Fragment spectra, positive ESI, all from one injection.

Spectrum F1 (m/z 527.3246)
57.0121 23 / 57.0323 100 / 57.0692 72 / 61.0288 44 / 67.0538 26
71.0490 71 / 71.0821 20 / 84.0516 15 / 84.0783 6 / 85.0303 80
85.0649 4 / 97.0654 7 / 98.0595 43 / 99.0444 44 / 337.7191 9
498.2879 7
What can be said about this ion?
By mass alone: 61.0288 C2H5O2+, 57.0692 C4H9+, 57.0323 C3H5O+. Observed at 2.4 min.

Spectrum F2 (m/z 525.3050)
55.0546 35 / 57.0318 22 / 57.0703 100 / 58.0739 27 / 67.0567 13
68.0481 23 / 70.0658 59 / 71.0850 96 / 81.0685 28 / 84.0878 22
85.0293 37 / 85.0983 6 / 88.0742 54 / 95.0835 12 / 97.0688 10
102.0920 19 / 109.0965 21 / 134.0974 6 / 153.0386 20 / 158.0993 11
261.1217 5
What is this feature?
By mass alone: 88.0742 C4H10NO+, 85.0293 C4H5O2+, 71.0850 C5H11+, 70.0658 C4H8N+, 57.0703 C4H9+, 57.0318 C3H5O+, 55.0546 C4H7+. Commonly read as 70.0658 (proline immonium), though other structures fit. Observed at 2.4 min.

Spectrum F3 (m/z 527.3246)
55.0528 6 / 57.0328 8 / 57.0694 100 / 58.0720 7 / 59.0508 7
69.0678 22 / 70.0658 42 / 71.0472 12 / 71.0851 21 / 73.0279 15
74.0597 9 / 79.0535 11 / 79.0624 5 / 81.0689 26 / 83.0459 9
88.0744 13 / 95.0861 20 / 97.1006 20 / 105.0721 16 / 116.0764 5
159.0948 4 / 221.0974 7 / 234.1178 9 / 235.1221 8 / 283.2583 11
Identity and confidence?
By mass alone: 97.1006 C7H13+, 95.0861 C7H11+, 88.0744 C4H10NO+, 74.0597 C3H8NO+, 73.0279 C3H5O2+, 71.0851 C5H11+, 70.0658 C4H8N+, 57.0694 C4H9+, 57.0328 C3H5O+, 55.0528 C4H7+. Commonly read as 70.0658 (proline immonium), though other structures fit. Observed at 2.5 min.

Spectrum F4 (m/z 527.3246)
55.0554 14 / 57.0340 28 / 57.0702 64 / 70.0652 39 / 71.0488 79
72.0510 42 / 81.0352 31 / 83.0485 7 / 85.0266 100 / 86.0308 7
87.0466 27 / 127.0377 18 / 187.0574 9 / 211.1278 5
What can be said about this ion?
By mass alone: 70.0652 C4H8N+, 57.0702 C4H9+, 57.0340 C3H5O+, 55.0554 C4H7+. Commonly read as 70.0652 (proline immonium), though other structures fit. Observed at 2.4 min.

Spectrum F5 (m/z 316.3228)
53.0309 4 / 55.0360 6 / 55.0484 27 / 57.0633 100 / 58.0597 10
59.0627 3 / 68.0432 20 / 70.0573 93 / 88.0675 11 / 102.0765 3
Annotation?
Tentative composition C19H42NO2+. This scan alone may not settle the call. Much of the strong signal is not assigned to this ion. Observed at 2.3 min.

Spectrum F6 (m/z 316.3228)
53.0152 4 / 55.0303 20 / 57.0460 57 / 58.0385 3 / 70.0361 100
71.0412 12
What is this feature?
Tentative composition C19H42NO2+. This scan alone may not settle the call. Much of the strong signal is not assigned to this ion. Observed at 2.3 min.

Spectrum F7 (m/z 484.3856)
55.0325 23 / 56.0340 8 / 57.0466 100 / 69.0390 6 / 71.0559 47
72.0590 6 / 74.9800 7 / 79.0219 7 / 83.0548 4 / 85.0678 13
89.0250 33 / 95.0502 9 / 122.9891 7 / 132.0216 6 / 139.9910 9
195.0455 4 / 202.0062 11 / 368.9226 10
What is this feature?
Tentative composition C24H54NO8+. This scan alone may not settle the call. Much of the strong signal is not assigned to this ion. Observed at 2.3 min.

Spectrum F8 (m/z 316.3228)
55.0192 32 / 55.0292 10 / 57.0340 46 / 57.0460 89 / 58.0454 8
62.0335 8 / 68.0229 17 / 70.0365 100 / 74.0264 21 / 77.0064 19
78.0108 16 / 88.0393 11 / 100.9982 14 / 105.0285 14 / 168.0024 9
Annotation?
Tentative composition C19H42NO2+. This scan alone may not settle the call. Much of the strong signal is not assigned to this ion. Observed at 2.3 min.

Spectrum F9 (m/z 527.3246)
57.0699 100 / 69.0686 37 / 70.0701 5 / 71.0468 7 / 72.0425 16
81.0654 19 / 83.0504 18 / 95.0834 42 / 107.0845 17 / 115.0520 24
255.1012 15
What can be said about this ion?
By mass alone: 83.0504 C5H7O+, 72.0425 C3H6NO+, 69.0686 C5H9+, 57.0699 C4H9+. Observed at 2.4 min.

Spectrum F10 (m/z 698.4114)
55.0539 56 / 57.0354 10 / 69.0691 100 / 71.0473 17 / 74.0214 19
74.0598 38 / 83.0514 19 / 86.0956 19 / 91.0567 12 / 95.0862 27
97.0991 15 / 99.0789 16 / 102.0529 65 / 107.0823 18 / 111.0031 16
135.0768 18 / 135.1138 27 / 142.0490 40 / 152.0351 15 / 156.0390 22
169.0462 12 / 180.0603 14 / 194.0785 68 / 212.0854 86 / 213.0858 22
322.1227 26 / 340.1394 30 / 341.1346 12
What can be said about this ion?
By mass alone: 95.0862 C7H11+, 86.0956 C5H12N+, 74.0598 C3H8NO+, 69.0691 C5H9+, 55.0539 C4H7+. Commonly read as 86.0956 (leucine or isoleucine immonium), though other structures fit. Observed at 2.4 min.

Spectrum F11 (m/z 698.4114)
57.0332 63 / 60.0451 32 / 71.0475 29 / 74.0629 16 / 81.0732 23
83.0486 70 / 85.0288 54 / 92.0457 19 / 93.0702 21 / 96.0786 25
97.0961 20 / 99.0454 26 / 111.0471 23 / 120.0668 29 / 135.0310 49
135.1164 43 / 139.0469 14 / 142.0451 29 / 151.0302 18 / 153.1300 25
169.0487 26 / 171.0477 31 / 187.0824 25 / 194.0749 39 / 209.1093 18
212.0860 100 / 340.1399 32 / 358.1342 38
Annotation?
By mass alone: 93.0702 C7H9+, 85.0288 C4H5O2+, 60.0451 C2H6NO+, 57.0332 C3H5O+. Observed at 2.4 min.

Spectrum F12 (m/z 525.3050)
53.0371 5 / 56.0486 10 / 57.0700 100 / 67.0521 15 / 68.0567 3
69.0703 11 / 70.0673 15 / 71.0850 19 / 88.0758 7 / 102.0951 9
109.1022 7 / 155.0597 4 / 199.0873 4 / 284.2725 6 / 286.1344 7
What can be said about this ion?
By mass alone: 109.1022 C8H13+, 88.0758 C4H10NO+, 71.0850 C5H11+, 69.0703 C5H9+, 57.0700 C4H9+, 56.0486 C3H6N+. Observed at 2.3 min.

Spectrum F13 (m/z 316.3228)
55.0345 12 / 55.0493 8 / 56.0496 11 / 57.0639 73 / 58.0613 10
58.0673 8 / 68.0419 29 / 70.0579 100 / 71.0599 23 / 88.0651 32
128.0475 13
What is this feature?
Tentative composition C19H42NO2+. This scan alone may not settle the call. Much of the strong signal is not assigned to this ion. Observed at 2.3 min.

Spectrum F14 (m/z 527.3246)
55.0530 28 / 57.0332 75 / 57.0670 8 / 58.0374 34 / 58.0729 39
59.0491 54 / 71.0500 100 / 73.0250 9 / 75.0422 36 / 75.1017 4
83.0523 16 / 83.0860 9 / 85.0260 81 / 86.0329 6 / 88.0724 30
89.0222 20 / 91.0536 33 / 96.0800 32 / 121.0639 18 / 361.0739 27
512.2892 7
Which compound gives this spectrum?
By mass alone: 89.0222 C3H5O3+, 83.0860 C6H11+, 75.0422 C3H7O2+, 59.0491 C3H7O+, 57.0332 C3H5O+, 55.0530 C4H7+. Observed at 2.4 min.

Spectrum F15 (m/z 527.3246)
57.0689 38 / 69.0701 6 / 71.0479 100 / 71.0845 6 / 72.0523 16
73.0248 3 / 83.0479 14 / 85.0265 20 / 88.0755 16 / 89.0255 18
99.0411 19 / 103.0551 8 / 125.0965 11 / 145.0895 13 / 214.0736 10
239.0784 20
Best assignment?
By mass alone: 88.0755 C4H10NO+, 71.0845 C5H11+, 69.0701 C5H9+, 57.0689 C4H9+. Observed at 2.4 min.

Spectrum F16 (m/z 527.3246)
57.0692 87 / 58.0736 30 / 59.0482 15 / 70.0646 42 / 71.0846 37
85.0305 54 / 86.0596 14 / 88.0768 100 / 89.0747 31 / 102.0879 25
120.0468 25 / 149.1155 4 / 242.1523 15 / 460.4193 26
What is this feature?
By mass alone: 88.0768 C4H10NO+, 86.0596 C4H8NO+, 71.0846 C5H11+, 70.0646 C4H8N+, 59.0482 C3H7O+, 57.0692 C4H9+. Commonly read as 70.0646 (proline immonium), though other structures fit. Observed at 2.4 min.

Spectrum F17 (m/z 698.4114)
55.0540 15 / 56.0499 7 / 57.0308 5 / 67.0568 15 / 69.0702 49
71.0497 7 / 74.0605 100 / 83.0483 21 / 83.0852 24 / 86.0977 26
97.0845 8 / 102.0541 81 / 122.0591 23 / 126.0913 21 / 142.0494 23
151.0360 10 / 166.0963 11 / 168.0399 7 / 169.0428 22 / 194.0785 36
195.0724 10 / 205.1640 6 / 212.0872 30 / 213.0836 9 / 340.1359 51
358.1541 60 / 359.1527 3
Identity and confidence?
By mass alone: 102.0541 C4H8NO2+, 86.0977 C5H12N+, 83.0852 C6H11+, 74.0605 C3H8NO+, 69.0702 C5H9+, 56.0499 C3H6N+, 55.0540 C4H7+. Commonly read as 86.0977 (leucine or isoleucine immonium), though other structures fit. Observed at 2.5 min.

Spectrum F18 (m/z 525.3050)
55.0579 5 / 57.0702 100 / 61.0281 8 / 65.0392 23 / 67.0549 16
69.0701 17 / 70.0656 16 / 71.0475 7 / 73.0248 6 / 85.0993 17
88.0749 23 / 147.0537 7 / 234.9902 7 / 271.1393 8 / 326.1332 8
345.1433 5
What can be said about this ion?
By mass alone: 88.0749 C4H10NO+, 85.0993 C6H13+, 70.0656 C4H8N+, 69.0701 C5H9+, 67.0549 C5H7+, 65.0392 C5H5+, 61.0281 C2H5O2+, 57.0702 C4H9+. Commonly read as 70.0656 (proline immonium), though other structures fit. Observed at 2.3 min.

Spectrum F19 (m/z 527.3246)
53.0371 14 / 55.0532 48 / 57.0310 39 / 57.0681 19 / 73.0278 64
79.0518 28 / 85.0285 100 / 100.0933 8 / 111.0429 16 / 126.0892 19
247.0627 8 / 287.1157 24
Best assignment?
By mass alone: 85.0285 C4H5O2+, 73.0278 C3H5O2+, 57.0681 C4H9+, 55.0532 C4H7+. Observed at 2.4 min.

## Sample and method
Organism: Antarctic bacteria
Mass spectrometer: Agilent QTOF
Dataset: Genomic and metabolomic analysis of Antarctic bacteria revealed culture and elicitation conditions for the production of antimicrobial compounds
